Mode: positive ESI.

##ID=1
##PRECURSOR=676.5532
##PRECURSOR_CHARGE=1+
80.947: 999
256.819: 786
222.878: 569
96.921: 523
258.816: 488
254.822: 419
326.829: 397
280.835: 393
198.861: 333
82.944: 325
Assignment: Reads as inorganic or metal-containing ion. (p = 0.65). Retention 0.6 min.

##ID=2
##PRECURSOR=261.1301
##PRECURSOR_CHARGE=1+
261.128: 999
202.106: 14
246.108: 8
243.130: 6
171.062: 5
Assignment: Composition C10H22NaO6+; not identified further. Another ion of the same compound would help confirm this. Retention 0.6 min.

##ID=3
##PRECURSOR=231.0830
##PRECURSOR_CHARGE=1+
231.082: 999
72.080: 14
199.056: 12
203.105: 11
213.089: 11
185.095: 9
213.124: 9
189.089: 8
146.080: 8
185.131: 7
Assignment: Tentative composition C8H16NaO6+. This spectrum alone may not be enough to confirm it. Retention 0.7 min.

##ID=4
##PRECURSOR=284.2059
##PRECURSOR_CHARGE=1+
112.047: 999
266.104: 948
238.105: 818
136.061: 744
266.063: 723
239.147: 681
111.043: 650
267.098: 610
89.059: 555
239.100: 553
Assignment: Composition C12H30NO6+; not identified further. A better scan would help confirm this. Retention 0.8 min.

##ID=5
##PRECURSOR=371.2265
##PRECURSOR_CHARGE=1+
89.059: 999 (C4H9O2+)
133.085: 856 (C6H13O3+)
353.132: 218
353.094: 178
339.114: 158
177.112: 143 (C8H17O4+)
236.089: 117
325.100: 86
371.229: 85 (precursor)
307.091: 76
Assignment: Tentatively Octaethylene glycol, OCCOCCOCCOCCOCCOCCOCCOCCO (C16H34O9, [M+H]+). (p = 0.57). Retention 0.8 min.
Structure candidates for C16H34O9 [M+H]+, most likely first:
- Octaethylene glycol, OCCOCCOCCOCCOCCOCCOCCOCCO 57%
- not listed 43%

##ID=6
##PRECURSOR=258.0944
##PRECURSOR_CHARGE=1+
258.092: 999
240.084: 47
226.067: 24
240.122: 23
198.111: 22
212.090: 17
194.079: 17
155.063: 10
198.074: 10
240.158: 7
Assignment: Tentative composition C9H17NNaO6+. Retention 0.9 min.

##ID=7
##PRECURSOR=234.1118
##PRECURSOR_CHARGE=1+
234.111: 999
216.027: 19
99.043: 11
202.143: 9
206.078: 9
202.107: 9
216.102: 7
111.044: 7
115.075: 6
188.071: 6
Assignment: Composition C13H16NO3+; not identified further. A better scan would help confirm this. Retention 1.2 min.

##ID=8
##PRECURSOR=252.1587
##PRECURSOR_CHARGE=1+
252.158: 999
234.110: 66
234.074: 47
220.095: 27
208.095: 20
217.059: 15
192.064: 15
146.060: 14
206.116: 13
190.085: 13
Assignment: Composition C14H22NO3+; not identified further. Another ion of the same compound would help confirm this. Retention 1.3 min.

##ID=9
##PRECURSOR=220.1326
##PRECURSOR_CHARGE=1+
220.132: 999 (precursor)
202.084: 15
192.100: 10 (C11H14NO2+ (C2H4 lost))
188.106: 6 (C12H14NO+ (CH4O lost))
174.090: 6 (C11H12NO+ (C2H6O lost))
192.064: 5
Assignment: Tentative composition C13H18NO2+. (p = 0.53). Retention 1.8 min.

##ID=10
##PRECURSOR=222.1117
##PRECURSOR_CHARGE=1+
222.111: 999 (precursor)
204.101: 693 (C12H14NO2+ (H2O lost))
176.106: 231 (C11H14NO+ (CH2O2 lost))
Assignment: Ion C12H16NO3+, likely [M+H]+ of C12H15NO3; structure open. (p = 0.90). Retention 2.2 min.

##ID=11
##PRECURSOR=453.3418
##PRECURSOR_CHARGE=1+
227.174: 999 (C12H23N2O2+)
435.132: 225
417.125: 123
389.134: 72
407.144: 70
375.116: 62
435.174: 58
209.164: 57 (C12H21N2O+)
371.118: 54
393.125: 50
Assignment: Tentative composition C24H45N4O4+. A better scan would help confirm this. (p = 0.78). Retention 2.3 min.

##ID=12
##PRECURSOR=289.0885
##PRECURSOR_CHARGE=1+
289.088: 999 (precursor)
231.082: 48 (C8H16NaO6+ (C2H2O2 lost))
271.106: 9
155.117: 7
Assignment: Tentative composition C10H18NaO8+. (p = 0.82). Retention 2.3 min.
Structure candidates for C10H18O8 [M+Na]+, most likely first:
- COCC1OC(OC)C(OCC(=O)O)C(O)C1O 12%
- COCC1OC(OC)C(O)C(OCC(=O)O)C1O 4%
- not listed 84%

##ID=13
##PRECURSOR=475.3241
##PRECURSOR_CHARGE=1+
249.156: 999 (C12H22N2NaO2+)
457.166: 69
429.130: 60
457.123: 58
Assignment: Tentative composition C24H44N4NaO4+. Another ion of the same compound would help confirm this. (p = 0.88). Retention 2.3 min.

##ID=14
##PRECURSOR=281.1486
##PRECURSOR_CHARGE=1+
281.147: 999 (precursor)
263.137: 54 (C14H19N2O3+ (H2O lost))
263.102: 42
249.093: 37
147.091: 24 (C9H11N2+)
264.121: 16 (C14H18NO4+ (NH3 lost))
165.101: 14 (C9H13N2O+)
235.109: 12
101.059: 10 (C5H9O2+)
249.122: 8 (C13H17N2O3+ (CH4O lost))
Assignment: Tentative composition C14H21N2O4+. (p = 0.78). Retention 2.5 min.

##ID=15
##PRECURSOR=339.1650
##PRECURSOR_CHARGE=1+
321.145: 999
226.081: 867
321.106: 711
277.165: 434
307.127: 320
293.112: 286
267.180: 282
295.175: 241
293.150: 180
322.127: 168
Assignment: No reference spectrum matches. No confident formula. Mass differences fit CO2 to 295.175. Retention 2.5 min.

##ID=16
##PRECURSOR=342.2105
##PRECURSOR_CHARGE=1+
103.038: 999 (C4H7O3+)
133.085: 591 (C6H13O3+)
89.059: 541 (C4H9O2+)
297.152: 503 (C12H25O8+ (C2H7N lost))
131.069: 343 (C6H11O3+)
177.111: 343 (C8H17O4+)
175.095: 291 (C8H15O4+)
251.147: 241 (C11H23O6+ (C3H9NO2 lost))
163.095: 207 (C7H15O4+)
147.064: 206 (C6H11O4+)
Assignment: Tentatively CCOC(=O)COCCOCCOCCOCCOCCO or a related isomer (C14H28O8, [M+NH4]+). (p = 0.51). Retention 2.6 min.
Structure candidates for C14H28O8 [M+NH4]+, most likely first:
- CCOC(=O)COCCOCCOCCOCCOCCO 42%
- not listed 58%

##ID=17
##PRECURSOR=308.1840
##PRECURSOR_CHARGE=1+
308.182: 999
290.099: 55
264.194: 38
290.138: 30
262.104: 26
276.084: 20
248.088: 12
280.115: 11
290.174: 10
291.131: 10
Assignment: Reads as metal adduct ion. A better scan would help confirm this. (p = 0.76). Retention 2.8 min.

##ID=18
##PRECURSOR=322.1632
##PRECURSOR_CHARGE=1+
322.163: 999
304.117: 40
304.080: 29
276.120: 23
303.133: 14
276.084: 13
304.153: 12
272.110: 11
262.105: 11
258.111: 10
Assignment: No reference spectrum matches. No confident formula. Mass differences fit C2H6O to 276.120. Retention 2.9 min.

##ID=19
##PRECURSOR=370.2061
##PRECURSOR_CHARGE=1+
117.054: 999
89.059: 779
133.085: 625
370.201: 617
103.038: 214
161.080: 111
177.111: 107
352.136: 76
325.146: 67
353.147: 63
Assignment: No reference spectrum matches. Formula candidates: C15H32NO9+ 0.77. Under C15H32NO9+: peaks explained: 325.146 C13H25O9+, 177.111 C8H17O4+, 161.080 C7H13O4+, 133.085 C6H13O3+, 117.054 C5H9O3+, 103.038 C4H7O3+, 89.059 C4H9O2+. Retention 3.4 min.

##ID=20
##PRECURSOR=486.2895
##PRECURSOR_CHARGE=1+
292.174: 999 (C13H26NO6+)
248.148: 792 (C11H22NO5+)
336.200: 563 (C15H30NO7+)
204.122: 291 (C9H18NO4+)
458.293: 147 (C20H44NO10+ (CO lost))
264.179: 137 (C12H26NO5+)
380.226: 135 (C17H34NO8+)
220.153: 112 (C10H22NO4+)
160.096: 64 (C7H14NO3+)
308.205: 59 (C14H30NO6+)
Assignment: Tentative composition C21H44NO11+. (p = 0.68). Retention 3.5 min.
Structure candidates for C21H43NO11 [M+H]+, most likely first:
- O=CN(CCOCCOCCOCCOCCO)CCOCCOCCOCCOCCO (in silico) 10%
- O=CN(CCOCCOCCOCCO)CCOCCOCCOCCOCCOCCO (in silico) 3%
- not listed 87%

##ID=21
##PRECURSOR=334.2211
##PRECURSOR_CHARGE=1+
215.126: 999 (C11H19O4+)
Assignment: Ion C16H32NO6+, likely [M+NH4]+ of C16H28O6; structure open. (p = 0.88). Retention 3.9 min.

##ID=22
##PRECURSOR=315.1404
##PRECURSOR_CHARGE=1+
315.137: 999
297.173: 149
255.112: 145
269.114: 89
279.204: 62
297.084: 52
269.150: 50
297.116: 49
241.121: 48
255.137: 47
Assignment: Reads as calcium adduct ion (CaC13H27N2O2S+). (p = 0.58). Retention 4.0 min.

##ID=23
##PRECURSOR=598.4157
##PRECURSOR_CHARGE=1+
453.341: 999 (C24H45N4O4+)
340.257: 612 (C18H34N3O3+)
227.174: 592 (C12H23N2O2+)
341.241: 557 (C18H33N2O4+)
228.158: 500 (C12H22NO3+)
114.091: 443 (C6H12NO+)
454.325: 315 (C24H44N3O5+)
357.284: 273 (C18H37N4O3+)
540.266: 245
339.274: 193 (C18H35N4O2+)
Assignment: Ion C30H56N5O7+, likely [M+H]+ of C30H55N5O7; structure open. (p = 0.80). Retention 4.1 min.
Structure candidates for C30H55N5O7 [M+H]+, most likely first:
- NC(=O)CCCCCNC(=O)CCCCCNC(=O)CCCCCNC(=O)CCCCCNC(=O)CCCCC(=O)O (in silico) 10%
- not listed 90%

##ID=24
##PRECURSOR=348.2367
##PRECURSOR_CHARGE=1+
229.142: 999 (C12H21O4+)
348.241: 163
Assignment: Ion C17H34NO6+, likely [M+NH4]+ of C17H30O6; structure open. (p = 0.86). Retention 4.6 min.
Structure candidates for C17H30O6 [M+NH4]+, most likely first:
- (3-butanoyloxy-2-pentanoyloxypropyl) pentanoate, CCCCC(=O)OCC(COC(=O)CCC)OC(=O)CCCC 13%
- not listed 87%

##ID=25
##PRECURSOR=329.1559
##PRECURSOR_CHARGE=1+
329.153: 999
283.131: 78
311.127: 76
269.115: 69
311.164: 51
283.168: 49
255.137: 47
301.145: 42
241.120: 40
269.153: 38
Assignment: Tentative composition C14H26NaO7+. A better scan would help confirm this. Retention 4.7 min.

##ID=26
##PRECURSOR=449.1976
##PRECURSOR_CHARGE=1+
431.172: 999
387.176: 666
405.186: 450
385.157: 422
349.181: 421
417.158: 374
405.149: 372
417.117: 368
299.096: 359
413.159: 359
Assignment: Tentative composition C18H34NaO11+. Another ion of the same compound would help confirm this. Retention 4.8 min.

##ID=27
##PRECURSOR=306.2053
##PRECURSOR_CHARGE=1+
306.205: 999 (precursor)
288.194: 302 (C18H26NO2+ (H2O lost))
288.123: 16
288.161: 15
Assignment: Ion C18H28NO3+, likely [M+H]+ of C18H27NO3; structure open. (p = 0.89). Retention 4.8 min.
Structure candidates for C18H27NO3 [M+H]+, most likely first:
- Preubetain E, CN1C(CCCCCC(=O)O)CC(O)C1Cc1ccccc1 10%
- CCCCCC(O)C=CCNC(Cc1ccccc1)C(=O)O 3%
- CC(CCC(=O)O)C1CCC2C3CCC(=O)NC3=CCC12C 3%
- not listed 84%

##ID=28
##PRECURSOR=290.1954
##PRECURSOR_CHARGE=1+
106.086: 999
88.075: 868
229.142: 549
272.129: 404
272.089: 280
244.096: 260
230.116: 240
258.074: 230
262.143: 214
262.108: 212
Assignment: Composition C14H28NO5+; not identified further. A better scan would help confirm this. Retention 4.8 min.

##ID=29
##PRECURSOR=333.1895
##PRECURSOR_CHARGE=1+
201.111: 999 (C10H17O4+)
245.136: 382 (C12H21O5+ (C4H8O2 lost))
183.100: 355 (C10H15O3+)
301.117: 237
289.162: 153 (C14H25O6+ (C2H4O lost))
287.124: 147
315.156: 147
315.122: 130
287.161: 114
273.114: 96
Assignment: Ion C16H29O7+, likely [M+H]+ of C16H28O7; structure open. A better scan would help confirm this. (p = 0.71). Retention 4.9 min.
Structure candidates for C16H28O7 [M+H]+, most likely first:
- O=C1CCCCCCC(=O)OCCOCCOCCOCCO1 (in silico) 13%
- not listed 87%

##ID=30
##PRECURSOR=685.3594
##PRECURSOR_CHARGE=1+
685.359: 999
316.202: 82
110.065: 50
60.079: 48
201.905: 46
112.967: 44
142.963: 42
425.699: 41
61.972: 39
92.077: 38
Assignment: Tentative composition C29H58NaO16+. Another ion of the same compound would help confirm this. Retention 4.9 min.

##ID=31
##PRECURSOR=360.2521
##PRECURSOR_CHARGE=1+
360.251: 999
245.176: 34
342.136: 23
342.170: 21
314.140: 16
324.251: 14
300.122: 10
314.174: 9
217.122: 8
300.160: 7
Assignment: Tentative composition C22H34NO3+. Retention 5.1 min.

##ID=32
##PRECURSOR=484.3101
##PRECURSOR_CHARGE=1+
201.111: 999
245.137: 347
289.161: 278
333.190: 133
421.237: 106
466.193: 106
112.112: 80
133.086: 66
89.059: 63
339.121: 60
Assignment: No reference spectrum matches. Formula candidates: C22H46NO10+ 0.15. Fragments with one fitting formula: 89.059 C4H9O2+. Retention 5.2 min.

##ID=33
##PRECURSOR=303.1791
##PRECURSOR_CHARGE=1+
215.126: 999 (C11H19O4+ (C4H8O2 lost))
303.178: 290 (precursor)
259.152: 248 (C13H23O5+ (C2H4O lost))
197.116: 215 (C11H17O3+)
257.152: 139
285.147: 126
243.136: 105
125.095: 82 (C8H13O+)
257.114: 77
243.097: 69
Assignment: Tentative composition C15H27O6+. Another ion of the same compound would help confirm this. (p = 0.76). Retention 5.3 min.

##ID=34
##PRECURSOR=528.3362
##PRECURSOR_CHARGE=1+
201.111: 999 (C10H17O4+)
215.126: 490 (C11H19O4+)
289.163: 276 (C14H25O6+)
245.137: 250 (C12H21O5+)
333.188: 145
133.085: 115 (C6H13O3+)
89.059: 113 (C4H9O2+)
510.219: 112
258.145: 66
259.150: 56
Assignment: Ion C24H50NO11+, likely [M+NH4]+ of C24H46O11; structure open. (p = 0.86). Retention 5.3 min.

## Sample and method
Source given for the study: environmental samples
Instrument: LTQ Orbitrap Elite
Material: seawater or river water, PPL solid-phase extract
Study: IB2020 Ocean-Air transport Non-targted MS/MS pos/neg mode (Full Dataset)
